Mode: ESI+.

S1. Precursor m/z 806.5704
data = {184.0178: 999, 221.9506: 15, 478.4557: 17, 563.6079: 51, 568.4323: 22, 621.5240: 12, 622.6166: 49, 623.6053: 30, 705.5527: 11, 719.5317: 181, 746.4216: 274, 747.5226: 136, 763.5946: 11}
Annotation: Best ion formula, uncertain: C46H81NO8P+. This scan alone may not settle the call. Much of the strong signal is not assigned to this ion. Elutes at 18.2 min.

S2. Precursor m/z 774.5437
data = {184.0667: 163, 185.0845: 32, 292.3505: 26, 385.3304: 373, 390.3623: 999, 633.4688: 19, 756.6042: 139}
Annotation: Best ion formula, uncertain: C45H77NO7P+. Elutes at 19.9 min.

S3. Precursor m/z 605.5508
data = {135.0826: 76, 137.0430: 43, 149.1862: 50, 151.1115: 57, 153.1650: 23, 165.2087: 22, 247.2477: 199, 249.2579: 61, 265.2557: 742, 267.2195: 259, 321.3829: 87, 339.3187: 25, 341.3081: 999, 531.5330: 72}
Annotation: Best ion formula, uncertain: C39H73O4+. Much of the strong signal is not assigned to this ion. Elutes at 19.3 min.

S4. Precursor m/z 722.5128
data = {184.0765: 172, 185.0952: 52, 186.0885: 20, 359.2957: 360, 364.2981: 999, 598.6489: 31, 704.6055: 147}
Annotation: Tentatively the lipid PE 36:4 (C41H74NO8P, [M+H-H2O]+). Elutes at 19.0 min.
Peak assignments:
184.0765 = C12H10NO+
359.2957 = C24H39O2+
364.2981 = C19H43NO3P+

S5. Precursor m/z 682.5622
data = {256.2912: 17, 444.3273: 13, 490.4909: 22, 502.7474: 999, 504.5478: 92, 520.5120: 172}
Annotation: Reads as inorganic or metal-containing ion. This scan alone may not settle the call. Elutes at 19.2 min.

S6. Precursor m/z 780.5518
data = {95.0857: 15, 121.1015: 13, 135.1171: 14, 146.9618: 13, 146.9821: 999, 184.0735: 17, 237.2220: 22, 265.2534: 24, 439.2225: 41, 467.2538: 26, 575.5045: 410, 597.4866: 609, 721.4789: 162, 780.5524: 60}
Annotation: Ion C42H80NNaO8P+, likely [M+Na]+ of C42H80NO8P; structure open. Elutes at 18.8 min.
Peak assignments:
146.9821 = C2H5NaO4P+
439.2225 = C21H37NaO6P+
721.4789 = C39H71NaO8P+ (C3H9N lost)
780.5524 = C42H80NNaO8P+ (precursor)

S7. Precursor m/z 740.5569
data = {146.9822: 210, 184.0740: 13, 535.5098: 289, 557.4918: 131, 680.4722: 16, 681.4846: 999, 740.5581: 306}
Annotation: Tentatively the lipid PC O-32:1 (C40H80NO7P, [M+Na]+). Elutes at 20.1 min.
Peak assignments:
146.9822 = C2H5NaO4P+
535.5098 = C35H67O3+
557.4918 = C35H66NaO3+
681.4846 = C37H71NaO7P+ (C3H9N lost)
740.5581 = C40H80NNaO7P+ (precursor)

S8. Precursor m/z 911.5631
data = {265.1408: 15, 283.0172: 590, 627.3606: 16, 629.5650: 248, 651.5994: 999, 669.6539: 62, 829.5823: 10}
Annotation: Ion C47H85NaO13P+, likely [M+Na]+ of C47H85O13P; structure open. Likely class: Glycerophospholipids. Elutes at 18.2 min.
Peak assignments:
283.0172 = C15H8O4P+

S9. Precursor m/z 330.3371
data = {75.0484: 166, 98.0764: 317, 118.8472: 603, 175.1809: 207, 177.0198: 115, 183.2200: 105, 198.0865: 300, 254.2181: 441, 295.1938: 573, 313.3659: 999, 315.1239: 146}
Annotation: Best ion formula, uncertain: C20H44NO2+. Much of the strong signal is not assigned to this ion. Elutes at 18.2 min.

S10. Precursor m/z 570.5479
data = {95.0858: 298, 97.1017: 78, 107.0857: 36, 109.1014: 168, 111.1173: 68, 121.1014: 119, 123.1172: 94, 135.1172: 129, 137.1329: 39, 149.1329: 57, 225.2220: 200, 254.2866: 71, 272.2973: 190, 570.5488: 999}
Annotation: Fragments with one fitting formula: 149.1329 C11H17+, 137.1329 C10H17+, 135.1172 C10H15+, 123.1172 C9H15+, 121.1014 C9H13+, 111.1173 C8H15+, 109.1014 C8H13+, 107.0857 C8H11+, 97.1017 C7H13+, 95.0858 C7H11+. Elutes at 20.0 min.

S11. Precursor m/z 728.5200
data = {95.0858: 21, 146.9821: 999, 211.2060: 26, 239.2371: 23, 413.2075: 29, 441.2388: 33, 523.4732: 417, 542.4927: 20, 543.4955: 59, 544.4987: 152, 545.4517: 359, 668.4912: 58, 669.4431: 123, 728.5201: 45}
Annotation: Ion C38H76NNaO8P+, likely [M+Na]+ of C38H76NO8P; structure open. Elutes at 18.5 min.
Peak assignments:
146.9821 = C2H5NaO4P+
523.4732 = C33H63O4+
728.5201 = C38H76NNaO8P+ (precursor)

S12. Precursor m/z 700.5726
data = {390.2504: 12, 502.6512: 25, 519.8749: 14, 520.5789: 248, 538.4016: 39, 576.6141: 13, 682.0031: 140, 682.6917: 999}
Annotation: Best ion formula, uncertain: C40H78NO8+. Much of the strong signal is not assigned to this ion. Elutes at 19.2 min.

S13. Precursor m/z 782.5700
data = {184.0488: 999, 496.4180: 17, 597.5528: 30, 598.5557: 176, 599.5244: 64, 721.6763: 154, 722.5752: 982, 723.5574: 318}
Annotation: Best ion formula, uncertain: C44H81NO8P+. Elutes at 18.8 min.

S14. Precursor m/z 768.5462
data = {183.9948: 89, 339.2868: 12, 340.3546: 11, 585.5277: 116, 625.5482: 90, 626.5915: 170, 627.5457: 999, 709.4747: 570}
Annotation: Composition C43H77NO8P+; not identified further. What was isolated is the M+2 isotope of that ion. Elutes at 19.5 min.

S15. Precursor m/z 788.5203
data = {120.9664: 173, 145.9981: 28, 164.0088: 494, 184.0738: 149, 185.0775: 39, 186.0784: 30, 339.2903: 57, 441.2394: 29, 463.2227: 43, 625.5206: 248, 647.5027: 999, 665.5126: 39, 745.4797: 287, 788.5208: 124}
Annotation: Best ion formula, uncertain: C43H76NNaO8P+. Elutes at 19.5 min.
Peak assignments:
164.0088 = C2H8NNaO4P+
339.2903 = C21H39O3+
463.2227 = C23H37NaO6P+
625.5206 = C41H69O4+
745.4797 = C41H71NaO8P+ (C2H5N lost)
788.5208 = C43H76NNaO8P+ (precursor)

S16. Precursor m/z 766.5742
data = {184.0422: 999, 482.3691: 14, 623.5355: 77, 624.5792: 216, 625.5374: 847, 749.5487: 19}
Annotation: Best ion formula, uncertain: C44H81NO7P+. Elutes at 18.9 min.

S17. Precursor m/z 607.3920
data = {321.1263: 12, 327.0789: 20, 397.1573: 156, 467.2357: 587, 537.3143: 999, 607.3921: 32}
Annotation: Ion C38H56O4P+, likely [M+H]+ of C38H55O4P; structure open. Elutes at 20.0 min.
Structure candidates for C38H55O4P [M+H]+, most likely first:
0.10 CCC(C)(C)c1ccc(OP(=O)(Oc2ccccc2)Oc2ccc(C(C)(C)CC)cc2C(C)(C)CC)c(C(C)(C)CC)c1 (in silico)
0.06 CCC(C)(C)c1ccc(OP(=O)(Oc2ccc(C(C)(C)CC)cc2)Oc2ccc(C(C)(C)CC)cc2C(C)(C)CC)cc1 (in silico)
0.84 none of these
Peak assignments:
397.1573 = C23H26O4P+
467.2357 = C28H36O4P+
537.3143 = C33H46O4P+ (C5H10 lost)
607.3921 = C38H56O4P+ (precursor)

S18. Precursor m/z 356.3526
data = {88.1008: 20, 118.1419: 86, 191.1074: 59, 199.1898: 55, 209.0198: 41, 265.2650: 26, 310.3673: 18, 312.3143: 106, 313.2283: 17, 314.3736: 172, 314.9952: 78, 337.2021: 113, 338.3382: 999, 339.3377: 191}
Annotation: Best ion formula, uncertain: C22H46NO2+. Elutes at 19.3 min.

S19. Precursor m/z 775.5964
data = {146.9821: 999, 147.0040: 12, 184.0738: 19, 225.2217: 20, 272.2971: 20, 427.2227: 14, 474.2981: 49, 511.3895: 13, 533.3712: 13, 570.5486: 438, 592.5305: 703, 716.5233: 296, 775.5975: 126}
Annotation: Best ion formula, uncertain: C42H84N2O8P+. This scan alone may not settle the call. Elutes at 19.6 min.
Peak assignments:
474.2981 = C24H45NO6P+
570.5486 = C35H72NO4+
592.5305 = C37H70NO4+
716.5233 = C39H75NO8P+ (C3H9N lost)
775.5975 = C42H84N2O8P+ (precursor)

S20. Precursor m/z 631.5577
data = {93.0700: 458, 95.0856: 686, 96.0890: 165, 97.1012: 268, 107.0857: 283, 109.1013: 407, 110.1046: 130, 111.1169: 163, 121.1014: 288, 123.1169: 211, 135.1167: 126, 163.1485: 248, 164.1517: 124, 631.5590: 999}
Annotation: Fragments with one fitting formula: 163.1485 C12H19+, 135.1167 C10H15+, 123.1169 C9H15+, 121.1014 C9H13+, 111.1169 C8H15+, 109.1013 C8H13+, 107.0857 C8H11+, 97.1012 C7H13+, 95.0856 C7H11+, 93.0700 C7H9+. Ranked ion formulas (unconfirmed): C43H71N2O+, score 0.13. Elutes at 18.2 min.

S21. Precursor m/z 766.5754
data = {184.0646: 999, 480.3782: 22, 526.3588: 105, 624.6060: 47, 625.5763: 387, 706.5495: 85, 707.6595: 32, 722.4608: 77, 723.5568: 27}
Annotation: Best ion formula, uncertain: C44H81NO7P+. This scan alone may not settle the call. Elutes at 19.8 min.

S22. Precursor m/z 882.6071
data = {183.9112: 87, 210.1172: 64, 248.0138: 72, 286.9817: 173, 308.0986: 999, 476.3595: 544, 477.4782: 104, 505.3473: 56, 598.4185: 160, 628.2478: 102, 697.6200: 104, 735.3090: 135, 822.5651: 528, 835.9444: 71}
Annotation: Best ion formula, uncertain: C45H89NO13P+. This ion alone may not settle the call. Elutes at 18.8 min.
Peak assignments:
308.0986 = C11H18NO9+
476.3595 = C25H50NO7+

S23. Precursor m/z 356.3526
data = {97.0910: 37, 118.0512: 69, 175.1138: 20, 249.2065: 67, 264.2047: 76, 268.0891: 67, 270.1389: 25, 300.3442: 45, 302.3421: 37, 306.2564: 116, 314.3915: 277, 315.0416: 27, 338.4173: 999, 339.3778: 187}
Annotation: Best ion formula, uncertain: C22H46NO2+. Much of the strong signal is not assigned to this ion. Elutes at 18.6 min.

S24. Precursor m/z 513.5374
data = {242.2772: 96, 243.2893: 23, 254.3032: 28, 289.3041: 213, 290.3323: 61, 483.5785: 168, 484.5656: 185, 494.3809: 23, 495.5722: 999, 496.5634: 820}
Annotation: Reads as inorganic or metal-containing ion. This scan alone may not settle the call. Elutes at 19.9 min.

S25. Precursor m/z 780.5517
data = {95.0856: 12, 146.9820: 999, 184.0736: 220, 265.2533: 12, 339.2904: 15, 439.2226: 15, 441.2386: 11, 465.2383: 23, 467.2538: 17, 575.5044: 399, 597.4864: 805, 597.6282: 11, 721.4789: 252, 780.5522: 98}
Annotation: Ion C42H80NNaO8P+, likely [M+Na]+ of C42H80NO8P; structure open. Elutes at 19.2 min.
Peak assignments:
146.9820 = C2H5NaO4P+
721.4789 = C39H71NaO8P+ (C3H9N lost)
780.5522 = C42H80NNaO8P+ (precursor)

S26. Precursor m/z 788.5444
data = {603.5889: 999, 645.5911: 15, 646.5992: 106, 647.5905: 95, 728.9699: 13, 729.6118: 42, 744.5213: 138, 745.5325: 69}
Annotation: Tentatively the lipid PS 36:2 (C42H78NO10P, [M+H]+). Elutes at 18.2 min.
Peak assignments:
744.5213 = C40H75NO9P+ (C2H4O lost)

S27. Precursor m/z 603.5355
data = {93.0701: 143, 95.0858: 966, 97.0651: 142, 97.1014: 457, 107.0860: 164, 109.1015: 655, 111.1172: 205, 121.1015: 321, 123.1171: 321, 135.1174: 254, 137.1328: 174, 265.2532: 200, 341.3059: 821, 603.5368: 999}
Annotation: Ion C39H71O4+, likely [M+H-H2O]+ of C39H72O5; structure open. Elutes at 18.2 min.
Peak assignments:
93.0701 = C7H9+
95.0858 = C7H11+
97.0651 = C6H9O+
97.1014 = C7H13+
107.0860 = C8H11+
109.1015 = C8H13+
111.1172 = C8H15+
121.1015 = C9H13+
123.1171 = C9H15+
135.1174 = C10H15+
137.1328 = C10H17+
265.2532 = C18H33O+
341.3059 = C21H41O3+
603.5368 = C39H71O4+ (precursor)

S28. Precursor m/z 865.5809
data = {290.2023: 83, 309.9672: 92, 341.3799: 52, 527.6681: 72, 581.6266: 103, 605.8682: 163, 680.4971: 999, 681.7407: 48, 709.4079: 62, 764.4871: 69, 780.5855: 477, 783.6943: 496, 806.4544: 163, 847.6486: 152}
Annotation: Best ion formula, uncertain: C45H86O13P+. This ion alone may not settle the call. Elutes at 18.8 min.

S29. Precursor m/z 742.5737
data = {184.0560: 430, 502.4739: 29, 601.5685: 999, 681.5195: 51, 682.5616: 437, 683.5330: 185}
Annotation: Best ion formula, uncertain: C42H81NO7P+. Elutes at 20.1 min.

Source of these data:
Species: Homo sapiens
MS platform: LTQ Orbitrap Velos
Preparation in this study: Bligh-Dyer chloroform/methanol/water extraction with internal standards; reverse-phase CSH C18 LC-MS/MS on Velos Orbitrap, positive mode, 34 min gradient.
Strain: HEK293T
Treatment: viral protein NSP4 plasmid
Time: 48 h
Material: cells
Project: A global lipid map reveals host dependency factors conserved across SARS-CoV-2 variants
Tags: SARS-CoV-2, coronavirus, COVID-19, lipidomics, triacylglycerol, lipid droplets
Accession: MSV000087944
